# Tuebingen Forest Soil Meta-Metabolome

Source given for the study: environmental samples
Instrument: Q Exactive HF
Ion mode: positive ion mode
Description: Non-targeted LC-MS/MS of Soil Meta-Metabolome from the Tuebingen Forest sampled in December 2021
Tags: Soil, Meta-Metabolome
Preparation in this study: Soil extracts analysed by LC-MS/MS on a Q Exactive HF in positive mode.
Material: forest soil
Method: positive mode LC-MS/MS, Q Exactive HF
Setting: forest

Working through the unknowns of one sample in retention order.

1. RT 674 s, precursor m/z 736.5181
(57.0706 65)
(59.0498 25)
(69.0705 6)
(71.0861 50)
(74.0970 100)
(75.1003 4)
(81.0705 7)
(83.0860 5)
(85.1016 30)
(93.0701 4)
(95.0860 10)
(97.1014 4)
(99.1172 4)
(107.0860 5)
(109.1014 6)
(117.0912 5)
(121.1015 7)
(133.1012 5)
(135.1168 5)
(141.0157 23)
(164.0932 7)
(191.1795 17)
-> Small ions: 164.0932 C7H10N5+, 117.0912 C6H13O2+, 109.1014 C8H13+, 107.0860 C8H11+, 95.0860 C7H11+, 85.1016 C6H13+, 81.0705 C6H9+, 74.0970 C4H12N+. No confident formula. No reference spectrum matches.

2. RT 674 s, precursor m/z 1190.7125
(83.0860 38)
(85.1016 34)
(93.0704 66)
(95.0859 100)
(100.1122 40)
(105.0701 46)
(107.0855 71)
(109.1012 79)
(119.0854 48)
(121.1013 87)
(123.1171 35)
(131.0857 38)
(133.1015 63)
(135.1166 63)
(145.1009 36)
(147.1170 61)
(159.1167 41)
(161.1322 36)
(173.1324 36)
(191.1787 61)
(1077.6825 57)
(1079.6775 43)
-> Small ions: 119.0854 C9H11+, 109.1012 C8H13+, 107.0855 C8H11+, 105.0701 C8H9+, 100.1122 C6H14N+, 95.0859 C7H11+, 93.0704 C7H9+, 85.1016 C6H13+, 83.0860 C6H11+. No confident formula. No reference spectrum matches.

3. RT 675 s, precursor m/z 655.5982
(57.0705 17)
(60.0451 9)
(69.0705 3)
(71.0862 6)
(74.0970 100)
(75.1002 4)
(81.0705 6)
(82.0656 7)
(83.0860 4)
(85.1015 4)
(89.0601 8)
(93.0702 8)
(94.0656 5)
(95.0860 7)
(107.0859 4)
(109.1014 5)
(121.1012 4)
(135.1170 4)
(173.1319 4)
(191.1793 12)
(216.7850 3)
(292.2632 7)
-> Small ions: 95.0860 C7H11+, 94.0656 C6H8N+, 93.0702 C7H9+, 89.0601 C4H9O2+, 82.0656 C5H8N+, 74.0970 C4H12N+. Ranked ion formulas (unconfirmed): C39H79N2O5+ 0.32. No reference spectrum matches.

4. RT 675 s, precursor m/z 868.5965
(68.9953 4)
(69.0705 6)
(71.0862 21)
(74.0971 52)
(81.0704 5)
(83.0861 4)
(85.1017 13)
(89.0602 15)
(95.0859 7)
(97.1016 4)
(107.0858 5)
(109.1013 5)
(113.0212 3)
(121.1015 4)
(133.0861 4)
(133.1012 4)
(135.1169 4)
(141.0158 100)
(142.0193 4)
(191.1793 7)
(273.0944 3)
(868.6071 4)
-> Small ions: 95.0859 C7H11+, 89.0602 C4H9O2+, 85.1017 C6H13+, 81.0704 C6H9+. No confident formula. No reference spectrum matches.

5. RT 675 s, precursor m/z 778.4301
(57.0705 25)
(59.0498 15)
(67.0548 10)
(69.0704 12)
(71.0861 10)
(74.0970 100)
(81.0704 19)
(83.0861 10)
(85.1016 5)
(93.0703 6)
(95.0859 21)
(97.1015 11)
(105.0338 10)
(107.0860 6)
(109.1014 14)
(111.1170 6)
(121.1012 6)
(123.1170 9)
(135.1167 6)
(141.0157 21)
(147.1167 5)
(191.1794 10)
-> Small ions: 111.1170 C8H15+, 109.1014 C8H13+, 107.0860 C8H11+, 97.1015 C7H13+, 95.0859 C7H11+, 93.0703 C7H9+, 85.1016 C6H13+, 83.0861 C6H11+, 81.0704 C6H9+, 74.0970 C4H12N+, 71.0861 C5H11+, 69.0704 C5H9+. No confident formula. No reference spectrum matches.

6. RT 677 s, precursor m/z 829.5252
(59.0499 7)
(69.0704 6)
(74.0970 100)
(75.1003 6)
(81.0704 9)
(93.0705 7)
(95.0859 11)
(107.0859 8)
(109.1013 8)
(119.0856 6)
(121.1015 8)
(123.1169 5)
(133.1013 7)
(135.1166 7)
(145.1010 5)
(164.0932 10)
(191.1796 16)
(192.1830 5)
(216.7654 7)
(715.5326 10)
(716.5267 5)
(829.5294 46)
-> Small ions: 164.0932 C7H10N5+, 119.0856 C9H11+, 109.1013 C8H13+, 107.0859 C8H11+, 95.0859 C7H11+, 93.0705 C7H9+, 81.0704 C6H9+, 74.0970 C4H12N+, 69.0704 C5H9+. No confident formula. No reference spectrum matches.

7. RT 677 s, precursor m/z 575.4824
(57.0705 9) "C4H9+"
(69.0705 11) "C5H9+"
(74.0970 22)
(81.0705 19) "C6H9+"
(83.0860 8) "C6H11+"
(93.0703 12) "C7H9+"
(95.0859 36) "C7H11+"
(107.0858 21) "C8H11+"
(109.1014 32) "C8H13+"
(119.0858 16) "C9H11+"
(121.1013 25)
(123.1168 11)
(133.1012 9)
(135.1169 24)
(137.1324 10) "C10H17+"
(149.1324 22) "C11H17+"
(159.1167 8)
(163.1480 22) "C12H19+"
(177.1635 10) "C13H21+"
(191.1792 100) "C14H23+"
(192.1830 16)
(205.1944 9)
-> Ion formula probably C40H63O2+. The call may need more than this one scan. Estimated probability 0.51.

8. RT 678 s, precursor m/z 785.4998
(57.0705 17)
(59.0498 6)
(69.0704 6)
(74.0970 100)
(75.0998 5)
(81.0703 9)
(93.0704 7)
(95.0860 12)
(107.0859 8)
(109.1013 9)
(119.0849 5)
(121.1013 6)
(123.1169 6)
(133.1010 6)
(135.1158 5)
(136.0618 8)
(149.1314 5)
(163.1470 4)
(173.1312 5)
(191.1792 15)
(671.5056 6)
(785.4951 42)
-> Small ions: 136.0618 C5H6N5+, 109.1013 C8H13+, 107.0859 C8H11+, 95.0860 C7H11+, 93.0704 C7H9+, 81.0703 C6H9+, 74.0970 C4H12N+, 69.0704 C5H9+. No confident formula. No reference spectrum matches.

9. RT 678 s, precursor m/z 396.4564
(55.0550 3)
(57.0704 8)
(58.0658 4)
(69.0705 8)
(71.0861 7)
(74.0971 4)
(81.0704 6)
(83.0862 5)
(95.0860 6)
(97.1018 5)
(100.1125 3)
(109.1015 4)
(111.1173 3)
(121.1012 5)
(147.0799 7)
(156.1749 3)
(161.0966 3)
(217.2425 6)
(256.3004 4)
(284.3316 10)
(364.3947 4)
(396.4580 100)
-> Small ions: 156.1749 C10H22N+, 111.1173 C8H15+, 109.1015 C8H13+, 100.1125 C6H14N+, 97.1018 C7H13+, 95.0860 C7H11+, 81.0704 C6H9+, 69.0705 C5H9+, 57.0704 C4H9+. Ranked ion formulas (unconfirmed): C27H58N+ 0.49. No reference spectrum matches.

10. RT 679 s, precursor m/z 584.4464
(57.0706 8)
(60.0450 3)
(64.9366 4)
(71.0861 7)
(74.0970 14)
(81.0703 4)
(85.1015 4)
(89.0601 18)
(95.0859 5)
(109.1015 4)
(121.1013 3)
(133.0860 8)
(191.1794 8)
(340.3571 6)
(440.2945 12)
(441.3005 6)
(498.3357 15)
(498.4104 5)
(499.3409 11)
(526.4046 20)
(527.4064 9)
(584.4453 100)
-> Small ions: 109.1015 C8H13+, 95.0859 C7H11+, 89.0601 C4H9O2+, 85.1015 C6H13+, 81.0703 C6H9+, 74.0970 C4H12N+. Commonly read as 89.0601 (polyethylene glycol unit), though other structures fit. No confident formula. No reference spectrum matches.

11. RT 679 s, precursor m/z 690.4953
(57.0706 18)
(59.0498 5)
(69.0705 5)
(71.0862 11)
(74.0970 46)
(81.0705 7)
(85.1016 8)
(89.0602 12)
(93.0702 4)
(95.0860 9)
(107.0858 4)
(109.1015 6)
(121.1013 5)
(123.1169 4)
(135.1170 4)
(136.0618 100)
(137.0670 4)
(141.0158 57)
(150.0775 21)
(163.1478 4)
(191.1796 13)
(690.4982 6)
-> Small ions: 150.0775 C6H8N5+, 136.0618 C5H6N5+, 109.1015 C8H13+, 95.0860 C7H11+, 89.0602 C4H9O2+, 85.1016 C6H13+, 74.0970 C4H12N+. Commonly read as 136.0618 (protonated adenine), though other structures fit. No confident formula. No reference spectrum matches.

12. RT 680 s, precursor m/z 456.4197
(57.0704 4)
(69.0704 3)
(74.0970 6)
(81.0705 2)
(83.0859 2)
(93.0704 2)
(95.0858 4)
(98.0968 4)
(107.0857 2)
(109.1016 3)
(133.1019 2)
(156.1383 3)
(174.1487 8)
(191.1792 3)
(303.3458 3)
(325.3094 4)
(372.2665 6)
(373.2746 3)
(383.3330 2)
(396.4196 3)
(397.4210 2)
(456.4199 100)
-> Small ions: 174.1487 C9H20NO2+, 156.1383 C9H18NO+, 109.1016 C8H13+, 107.0857 C8H11+, 98.0968 C6H12N+, 95.0858 C7H11+, 93.0704 C7H9+, 83.0859 C6H11+, 74.0970 C4H12N+, 69.0704 C5H9+, 57.0704 C4H9+. No confident formula. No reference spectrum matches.

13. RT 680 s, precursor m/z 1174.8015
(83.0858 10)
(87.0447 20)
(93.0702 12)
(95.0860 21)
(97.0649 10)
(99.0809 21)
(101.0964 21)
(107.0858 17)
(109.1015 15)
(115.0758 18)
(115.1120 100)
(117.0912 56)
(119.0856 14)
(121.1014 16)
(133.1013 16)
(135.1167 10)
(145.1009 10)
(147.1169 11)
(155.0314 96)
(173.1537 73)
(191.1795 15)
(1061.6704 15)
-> Small ions: 173.1537 C10H21O2+, 119.0856 C9H11+, 117.0912 C6H13O2+, 115.1120 C7H15O+, 115.0758 C6H11O2+, 109.1015 C8H13+, 107.0858 C8H11+, 101.0964 C6H13O+, 99.0809 C6H11O+, 97.0649 C6H9O+, 95.0860 C7H11+, 93.0702 C7H9+, 87.0447 C4H7O2+, 83.0858 C6H11+. No confident formula. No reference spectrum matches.

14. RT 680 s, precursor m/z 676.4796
(57.0706 12) "C4H9+"
(59.0498 3)
(74.0970 75) "C4H12N+"
(75.1004 4)
(81.0705 5) "C6H9+"
(95.0859 6) "C7H11+"
(107.0857 3)
(109.1014 5) "C8H13+"
(121.1011 4)
(135.1168 4)
(136.0618 100) "C5H6N5+"
(137.0665 4)
(191.1793 12) "C14H23+"
(676.4891 4)
-> Ion formula probably C40H62N5O4+. Estimated probability 0.78.

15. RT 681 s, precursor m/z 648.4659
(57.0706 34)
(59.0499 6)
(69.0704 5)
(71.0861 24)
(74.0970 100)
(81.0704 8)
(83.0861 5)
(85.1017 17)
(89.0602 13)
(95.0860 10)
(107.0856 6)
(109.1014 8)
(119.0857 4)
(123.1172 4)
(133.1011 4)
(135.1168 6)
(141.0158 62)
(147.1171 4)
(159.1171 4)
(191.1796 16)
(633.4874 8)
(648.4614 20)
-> Small ions: 109.1014 C8H13+, 107.0856 C8H11+, 95.0860 C7H11+, 89.0602 C4H9O2+, 85.1017 C6H13+, 81.0704 C6H9+, 74.0970 C4H12N+, 69.0704 C5H9+. No confident formula. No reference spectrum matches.
